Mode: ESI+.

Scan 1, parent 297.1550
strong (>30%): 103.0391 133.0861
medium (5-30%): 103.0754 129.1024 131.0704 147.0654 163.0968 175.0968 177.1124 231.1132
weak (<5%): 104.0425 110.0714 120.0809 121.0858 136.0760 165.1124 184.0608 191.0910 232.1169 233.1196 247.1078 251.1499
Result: C12H25O8+; most likely C12H24O8 as [M+H]+. No structure assigned. Observed at 1.7 min.
Annotated peaks: 103.0391: C4H7O3+; 103.0754: C5H11O2+; 131.0704: C6H11O3+; 133.0861: C6H13O3+; 147.0654: C6H11O4+; 163.0968: C7H15O4+; 175.0968: C8H15O4+; 177.1124: C8H17O4+

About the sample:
Organism or sample type: Lysobacter sp. YR284
Acquired on: Q Exactive
Study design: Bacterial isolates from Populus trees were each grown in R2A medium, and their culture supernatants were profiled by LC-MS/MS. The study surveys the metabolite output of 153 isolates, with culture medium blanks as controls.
This injection: extract: methanol-water (1:1); medium: R2A; method: C18 reverse phase, positive mode, Q Exactive; strain: Lysobacter sp. YR284; material: culture supernatant
Title: Populus trees 153 microbial isolates
Accession: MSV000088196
